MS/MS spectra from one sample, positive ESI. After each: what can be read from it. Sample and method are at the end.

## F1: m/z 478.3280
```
(57.0706 4) C4H9+
(71.0736 6)
(71.0863 3) C5H11+
(86.0970 60) C5H12N+
(95.0858 2)
(124.9999 15) C2H6O4P+
(163.0153 24) C5H8O4P+
(181.0256 5)
(184.0736 7) C5H15NO4P+
(419.2557 9)
(420.2571 2)
(478.3290 100) C24H49NO6P+ precursor
```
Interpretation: Probably LPC 16:0, C24H50NO7P, as [M+H-H2O]+. Confidence 0.82. Retention time: 225 s.

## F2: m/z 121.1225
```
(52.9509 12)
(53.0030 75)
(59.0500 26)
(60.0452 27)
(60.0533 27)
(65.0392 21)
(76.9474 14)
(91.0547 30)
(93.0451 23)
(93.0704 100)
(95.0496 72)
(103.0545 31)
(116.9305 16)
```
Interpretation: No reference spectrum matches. Formula: undetermined. Retention time: 228 s.

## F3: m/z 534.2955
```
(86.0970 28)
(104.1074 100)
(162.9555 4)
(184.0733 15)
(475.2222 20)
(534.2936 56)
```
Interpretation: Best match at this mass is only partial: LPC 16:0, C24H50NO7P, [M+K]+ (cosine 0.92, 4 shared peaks). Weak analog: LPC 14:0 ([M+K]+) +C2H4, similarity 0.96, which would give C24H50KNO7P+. Formula: undetermined. Fragments with one fitting formula: 104.1074 C5H14NO+, 86.0970 C5H12N+. Possible markers: 104.1074 (choline). Retention time: 224 s.

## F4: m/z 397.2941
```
(57.0706 18) C4H9+
(71.0862 46) C5H11+
(81.0709 4)
(85.1017 25) C6H13+
(88.1073 3)
(89.0602 49)
(92.0206 20)
(93.0701 15) C7H9+
(121.0651 69) C8H9O+
(133.0859 16)
(156.0220 4)
(165.0911 24) C10H13O2+
(169.1420 4)
(209.1171 4) C12H17O3+ (loss of C11H24O2)
(217.0352 4)
(219.1378 5)
(232.0651 4)
(247.2054 5)
(271.1536 100)
(291.2313 6)
(397.2975 7) C23H41O5+ precursor
```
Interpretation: The ion is C23H41O5+. Confidence 1.00. Retention time: 223 s.

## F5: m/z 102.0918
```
(53.0031 37)
(58.0659 17) C3H8N+ (loss of C2H4O)
(59.0500 100) C3H7O+ (loss of C2H5N)
(60.0452 29) C2H6NO+ (loss of C3H6)
(60.0533 9)
(60.0815 5) C3H10N+ (loss of C2H2O)
(61.0293 72)
(72.0815 8) C4H10N+ (loss of CH2O)
(74.0972 51) C4H12N+ (loss of CO)
(84.0814 6) C5H10N+ (loss of H2O)
(84.0893 5)
(102.0919 23) C5H12NO+ precursor
```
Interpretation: Best ion formula, uncertain: C5H12NO+. Confidence 0.90. Retention time: 231 s.

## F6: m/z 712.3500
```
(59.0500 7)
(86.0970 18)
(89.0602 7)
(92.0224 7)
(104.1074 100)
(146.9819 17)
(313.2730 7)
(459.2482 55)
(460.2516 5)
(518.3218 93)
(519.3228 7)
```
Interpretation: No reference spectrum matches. Formula: undetermined. Fragments with one fitting formula: 104.1074 C5H14NO+, 89.0602 C4H9O2+, 86.0970 C5H12N+. Possible markers: 104.1074 (choline), 86.0970 (leucine or isoleucine immonium). Retention time: 229 s.

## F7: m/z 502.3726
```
(57.0707 31) C4H9+
(67.0550 12) C5H7+
(71.0862 31) C5H11+
(81.0705 15) C6H9+
(83.0497 51) C5H7O+
(85.1018 14) C6H13+
(86.0971 97)
(89.0603 69)
(91.0547 13) C7H7+
(95.0860 13) C7H11+
(104.1074 84)
(121.0650 69) C8H9O+
(124.9997 30)
(133.0861 45)
(135.0809 14) C9H11O+
(165.0900 14)
(186.0788 16)
(247.2049 17)
(313.2725 28)
(359.2045 16)
(361.2715 17)
(443.2713 58)
(447.1945 17)
(485.3481 100) C27H49O7+ (loss of NH3)
```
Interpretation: Best ion formula, uncertain: C27H52NO7+. A better scan would help confirm this. Confidence 0.85. Retention time: 222 s.

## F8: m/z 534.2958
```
(60.0816 4) C3H10N+
(86.0970 25) C5H12N+
(92.0218 6)
(104.1075 100) C5H14NO+
(119.0857 17) C9H11+
(120.0890 8)
(184.0734 6)
(475.2226 22) C21H41KO7P+ (loss of C3H9N)
(534.2950 53) C24H50KNO7P+ precursor
```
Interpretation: Probably LPC 16:0, C24H50NO7P, as [M+K]+. Confidence 0.82. Retention time: 232 s.

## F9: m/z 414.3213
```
(57.0707 12) C4H9+
(71.0864 26) C5H11+
(85.1018 13) C6H13+
(89.0603 47)
(91.0548 4)
(92.0191 4)
(92.0248 4)
(93.0703 11) C7H9+
(119.0858 15) C9H11+
(121.0650 76) C8H9O+
(133.0857 15)
(165.0911 37) C10H13O2+
(209.1176 5) C12H17O3+
(247.2057 4)
(271.1538 100)
(272.1573 8)
(397.2945 38)
(398.2984 4)
```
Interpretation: The ion is C23H44NO5+. Confidence 1.00. Retention time: 228 s.

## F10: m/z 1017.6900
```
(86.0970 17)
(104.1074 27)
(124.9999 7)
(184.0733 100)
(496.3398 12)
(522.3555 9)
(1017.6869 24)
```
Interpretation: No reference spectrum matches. Formula: undetermined. Fragments with one fitting formula: 104.1074 C5H14NO+, 86.0970 C5H12N+. Possible markers: 104.1074 (choline). Retention time: 224 s.

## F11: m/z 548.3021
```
(83.0498 4)
(86.0968 4)
(104.1073 8)
(119.0857 100) C9H11+
(133.0649 13) C9H9O+
(184.0733 10) C9H12O4+•
(263.1277 6) C15H19O4+
(531.2744 11) C33H39O6+ (loss of NH3)
```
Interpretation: Best ion formula, uncertain: C33H42NO6+. Confidence 0.57. Retention time: 230 s.

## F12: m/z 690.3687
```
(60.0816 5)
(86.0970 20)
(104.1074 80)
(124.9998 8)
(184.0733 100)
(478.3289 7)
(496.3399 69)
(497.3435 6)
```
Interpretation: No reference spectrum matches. Formula: undetermined. Fragments with one fitting formula: 104.1074 C5H14NO+, 86.0970 C5H12N+. Possible markers: 104.1074 (choline). Retention time: 227 s.

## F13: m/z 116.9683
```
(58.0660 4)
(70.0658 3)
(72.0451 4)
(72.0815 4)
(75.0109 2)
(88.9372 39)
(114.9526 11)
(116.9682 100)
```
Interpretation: Likely inorganic or metal-containing ion. Confidence 0.80. Retention time: 227 s.

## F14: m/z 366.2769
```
(55.0551 3) C4H7+
(57.0707 3) C4H9+
(60.0452 40) C2H6NO+
(67.0551 2)
(69.0705 7) C5H9+
(72.0449 3) C3H6NO+
(74.0606 6) C3H8NO+
(75.0446 3) C3H7O2+
(78.0111 6) C2H5ClN+
(81.0705 5) C6H9+
(83.0860 8) C6H11+
(89.0602 1)
(90.0555 8) C3H8NO2+
(91.0548 1)
(93.0703 2) C7H9+
(94.0656 2) C6H8N+
(95.0859 8) C7H11+
(97.1017 7) C7H13+
(104.0710 3) C4H10NO2+
(109.1015 5) C8H13+
(121.1008 2) C9H13+
(225.9975 1)
(238.2532 2) C16H32N+ (loss of C3H9ClO3)
(250.2534 3) C17H32N+ (loss of C2H9ClO3)
(280.2631 3)
(286.2302 2) C17H33ClN+ (loss of C2H8O3)
(287.0000 2)
(303.0803 1)
(316.2408 12) C18H35ClNO+ (loss of CH6O2)
(334.2505 44)
(335.2542 2)
(348.2655 2)
(366.2769 100) C19H41ClNO3+ precursor
```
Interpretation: Best ion formula, uncertain: C19H41ClNO3+. Confidence 0.72. Retention time: 224 s.

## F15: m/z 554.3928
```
(60.0815 5) C3H10N+
(86.0970 18) C5H12N+
(104.1074 79) C5H14NO+
(124.9998 6) C2H6O4P+
(184.0732 100)
(478.3290 7)
(496.3396 75)
(497.3425 6)
```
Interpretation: Ion C26H57N3O7P+, likely [M+NH4]+ of C26H53N2O7P; structure open. Confidence 0.72. Retention time: 226 s.

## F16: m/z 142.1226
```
(58.0660 40) C3H8N+ (loss of C5H8O)
(71.0611 5)
(72.0450 4) C3H6NO+ (loss of C5H10)
(84.0814 100) C5H10N+ (loss of C3H6O)
(142.1226 69) C8H16NO+ precursor
```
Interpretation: Ion C8H16NO+, likely [M+H]+ of C8H15NO; structure open. Confidence 0.72. Retention time: 225 s.

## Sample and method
Sample origin: Homo sapiens
Acquired on: Q-Exactive MS
Study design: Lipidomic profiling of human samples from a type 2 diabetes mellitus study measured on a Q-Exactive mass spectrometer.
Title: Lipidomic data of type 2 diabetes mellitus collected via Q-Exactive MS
